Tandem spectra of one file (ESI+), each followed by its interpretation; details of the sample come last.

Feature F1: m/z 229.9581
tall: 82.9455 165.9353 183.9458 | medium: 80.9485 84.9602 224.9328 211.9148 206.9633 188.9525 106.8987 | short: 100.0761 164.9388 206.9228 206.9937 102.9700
Reads as inorganic or metal-containing ion. (p = 0.80). Observed at 0.7 min.

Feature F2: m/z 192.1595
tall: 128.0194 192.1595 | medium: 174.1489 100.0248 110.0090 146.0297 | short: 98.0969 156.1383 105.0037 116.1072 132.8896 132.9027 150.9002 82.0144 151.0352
The ion is C9H22NO3+. Much of the strong signal is not assigned to this ion. Observed at 0.7 min.

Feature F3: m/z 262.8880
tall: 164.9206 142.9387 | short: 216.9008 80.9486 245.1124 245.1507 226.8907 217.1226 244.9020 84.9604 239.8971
Reads as inorganic or metal-containing ion. (p = 0.80). Observed at 0.8 min.

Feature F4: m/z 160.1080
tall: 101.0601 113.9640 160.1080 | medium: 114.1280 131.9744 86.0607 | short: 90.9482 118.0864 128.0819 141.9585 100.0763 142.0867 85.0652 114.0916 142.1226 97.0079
Reads as inorganic or metal-containing ion. This scan alone may not settle the call. (p = 0.78). Observed at 1.0 min.

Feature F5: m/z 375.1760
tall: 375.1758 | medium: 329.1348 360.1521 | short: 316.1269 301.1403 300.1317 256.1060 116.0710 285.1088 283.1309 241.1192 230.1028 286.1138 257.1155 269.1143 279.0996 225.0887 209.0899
Neutral losses: C2H6O to 329.1348. Low-mass fragments fit 116.0710 C5H10NO2+. Observed at 1.1 min.

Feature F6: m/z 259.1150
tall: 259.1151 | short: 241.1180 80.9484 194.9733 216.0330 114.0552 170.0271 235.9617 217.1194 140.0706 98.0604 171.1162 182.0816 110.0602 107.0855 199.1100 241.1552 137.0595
Low-mass fragments fit 114.0552 C5H8NO2+, 110.0602 C6H8NO+, 107.0855 C8H11+, 98.0604 C5H8NO+. Observed at 1.1 min.

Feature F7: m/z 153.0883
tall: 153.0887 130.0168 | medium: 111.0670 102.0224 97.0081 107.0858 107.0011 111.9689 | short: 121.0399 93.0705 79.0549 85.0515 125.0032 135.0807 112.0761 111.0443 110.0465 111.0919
Ion formula probably C5H9N6+. Possibly formed in the source. Observed at 1.4 min.

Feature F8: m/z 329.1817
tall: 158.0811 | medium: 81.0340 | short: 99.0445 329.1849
Tentative formulas, best first: C14H25N4O5+ (75% of fragment height). Low-mass fragments fit 99.0445 C5H7O2+, 81.0340 C5H5O+. Observed at 2.1 min.

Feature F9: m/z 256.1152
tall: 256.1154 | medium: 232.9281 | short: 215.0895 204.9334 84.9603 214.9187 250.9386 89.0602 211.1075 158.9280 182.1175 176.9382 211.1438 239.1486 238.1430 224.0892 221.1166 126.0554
Ion formula probably C10H19NNaO5+. This ion alone may not settle the call. Observed at 2.3 min.

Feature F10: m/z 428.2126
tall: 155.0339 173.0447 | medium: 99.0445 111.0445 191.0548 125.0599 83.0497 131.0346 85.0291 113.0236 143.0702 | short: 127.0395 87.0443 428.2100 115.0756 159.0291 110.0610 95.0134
Low-mass fragments fit 127.0395 C6H7O3+, 125.0599 C7H9O2+, 115.0756 C6H11O2+, 113.0236 C5H5O3+, 111.0445 C6H7O2+, 110.0610 C6H8NO+, 99.0445 C5H7O2+, 87.0443 C4H7O2+, 85.0291 C4H5O2+, 83.0497 C5H7O+. Observed at 2.3 min.

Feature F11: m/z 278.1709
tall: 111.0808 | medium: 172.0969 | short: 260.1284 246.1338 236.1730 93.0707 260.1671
Tentative formulas, best first: C11H24N3O5+ (71% of fragment height). Low-mass fragments fit 111.0808 C7H11O+. Observed at 2.6 min.

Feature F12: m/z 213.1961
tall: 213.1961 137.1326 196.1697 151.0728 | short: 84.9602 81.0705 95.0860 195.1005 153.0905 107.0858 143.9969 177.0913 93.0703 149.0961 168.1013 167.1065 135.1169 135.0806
Ion formula probably C12H25N2O+. (p = 0.70). Observed at 3.0 min.
Peak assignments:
  213.1961 = precursor
  196.1697 = C12H22NO+
  137.1326 = C10H17+
  135.1169 = C10H15+
  107.0858 = C8H11+
  95.0860 = C7H11+
  93.0703 = C7H9+
  81.0705 = C6H9+

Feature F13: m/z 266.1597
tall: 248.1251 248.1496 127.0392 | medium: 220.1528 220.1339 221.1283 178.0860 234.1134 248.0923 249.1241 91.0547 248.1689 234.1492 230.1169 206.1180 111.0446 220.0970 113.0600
Ion formula probably C11H24NO6+. (p = 0.60). Observed at 3.1 min.
Peak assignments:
  248.1496 = C11H22NO5+
  178.0860 = C10H12NO2+
  127.0392 = C6H7O3+
  113.0600 = C6H9O2+
  111.0446 = C6H7O2+
  91.0547 = C7H7+

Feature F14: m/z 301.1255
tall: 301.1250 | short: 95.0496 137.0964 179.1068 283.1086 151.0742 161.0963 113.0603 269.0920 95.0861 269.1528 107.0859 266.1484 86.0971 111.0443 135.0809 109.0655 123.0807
Low-mass fragments fit 137.0964 C9H13O+, 135.0809 C9H11O+, 123.0807 C8H11O+, 113.0603 C6H9O2+, 111.0443 C6H7O2+, 109.0655 C7H9O+, 107.0859 C8H11+, 95.0861 C7H11+, 95.0496 C6H7O+, 86.0971 C5H12N+. Observed at 3.6 min.

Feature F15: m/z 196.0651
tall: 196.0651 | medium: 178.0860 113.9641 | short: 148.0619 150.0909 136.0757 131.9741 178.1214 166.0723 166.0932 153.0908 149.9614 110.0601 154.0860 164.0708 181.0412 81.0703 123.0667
Ion C7H10N5S+, likely [M+H]+ of C7H9N5S; structure open. Observed at 3.6 min.

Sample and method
Source given for the study: environmental samples
Acquired on: Q Exactive
Preparation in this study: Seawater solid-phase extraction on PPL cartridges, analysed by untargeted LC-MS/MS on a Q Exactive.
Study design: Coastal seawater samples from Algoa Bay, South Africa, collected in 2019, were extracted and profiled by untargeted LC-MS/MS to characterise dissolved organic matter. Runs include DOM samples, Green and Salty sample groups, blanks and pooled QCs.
Material: coastal sea water DOM
Extract: PPL solid-phase extraction
Title: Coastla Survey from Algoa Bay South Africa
